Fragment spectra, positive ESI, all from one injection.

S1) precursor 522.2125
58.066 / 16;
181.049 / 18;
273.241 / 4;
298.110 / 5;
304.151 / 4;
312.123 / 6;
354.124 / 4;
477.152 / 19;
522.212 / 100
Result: Tentative composition C29H32NO8+. Another ion of the same compound would help confirm this. Retention time: 271 s.

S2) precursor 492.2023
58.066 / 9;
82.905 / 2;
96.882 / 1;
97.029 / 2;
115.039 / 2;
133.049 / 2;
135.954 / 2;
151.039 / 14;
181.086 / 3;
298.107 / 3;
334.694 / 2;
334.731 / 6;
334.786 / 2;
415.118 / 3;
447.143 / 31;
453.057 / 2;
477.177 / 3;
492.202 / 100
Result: Low-mass fragments fit 115.039 C5H7O3+, 97.029 C5H5O2+. Formula candidates: C28H30NO7+, score 0.43. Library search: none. Retention time: 271 s.

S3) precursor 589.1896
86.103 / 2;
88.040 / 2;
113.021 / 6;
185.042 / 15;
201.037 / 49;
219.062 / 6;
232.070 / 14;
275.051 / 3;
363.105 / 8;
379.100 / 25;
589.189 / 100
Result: C27H34NaO13+; most likely C27H34O13 as [M+Na]+. No structure assigned. Retention time: 272 s.

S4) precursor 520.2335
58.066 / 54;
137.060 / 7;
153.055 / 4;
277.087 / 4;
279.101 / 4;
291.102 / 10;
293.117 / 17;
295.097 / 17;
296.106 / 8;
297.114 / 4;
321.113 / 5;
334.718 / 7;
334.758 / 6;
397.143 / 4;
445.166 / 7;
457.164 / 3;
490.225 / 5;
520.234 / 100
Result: Low-mass fragments fit 153.055 C8H9O3+, 137.060 C8H9O2+. Formula: undetermined. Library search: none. Retention time: 273 s.

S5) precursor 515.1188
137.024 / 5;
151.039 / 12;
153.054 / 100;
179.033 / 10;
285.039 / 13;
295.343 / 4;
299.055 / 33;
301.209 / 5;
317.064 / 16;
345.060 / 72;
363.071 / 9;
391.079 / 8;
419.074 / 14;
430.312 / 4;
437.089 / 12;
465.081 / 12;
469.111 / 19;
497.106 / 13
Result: C25H23O12+; most likely C25H22O12 as [M+H]+. No structure assigned. Retention time: 273 s.

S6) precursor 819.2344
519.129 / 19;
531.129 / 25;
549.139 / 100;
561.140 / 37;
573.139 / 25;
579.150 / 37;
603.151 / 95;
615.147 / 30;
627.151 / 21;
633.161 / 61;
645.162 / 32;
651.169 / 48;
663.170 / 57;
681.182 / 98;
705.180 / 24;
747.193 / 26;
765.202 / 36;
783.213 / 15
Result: Precursor loses 2 H2O to 783.213, 3 H2O to 765.202. Formula: undetermined. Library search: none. Retention time: 274 s.

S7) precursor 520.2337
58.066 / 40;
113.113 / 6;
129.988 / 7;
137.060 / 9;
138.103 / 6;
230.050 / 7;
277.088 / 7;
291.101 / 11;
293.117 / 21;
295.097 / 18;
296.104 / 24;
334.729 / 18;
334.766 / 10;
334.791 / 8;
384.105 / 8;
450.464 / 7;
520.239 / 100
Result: Low-mass fragments fit 138.103 C7H12N3+, 137.060 C8H9O2+. Formula: undetermined. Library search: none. Retention time: 274 s.

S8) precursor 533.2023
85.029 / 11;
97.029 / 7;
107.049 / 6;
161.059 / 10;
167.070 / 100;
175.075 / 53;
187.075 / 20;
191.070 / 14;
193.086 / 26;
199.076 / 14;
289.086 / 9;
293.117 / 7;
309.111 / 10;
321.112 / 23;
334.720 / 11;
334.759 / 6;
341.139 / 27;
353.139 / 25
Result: Precursor loses C6H12O6 to 353.139. [M+H-H2O]+ of C27H34O12; a weak lead is COc1cc(C2Oc3c(OC)cc(C=CCO)cc3C2COC2OC(CO)C(O)C(O)C2O)cc(OC)c1O or something close to it. Likely class: 2-arylbenzofuran flavonoids. Retention time: 279 s.

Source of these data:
Species: Thalictrum dioicum
Acquired on: Orbitrap Fusion
Material: stem
Setting: botanical garden, adult live plants
Project: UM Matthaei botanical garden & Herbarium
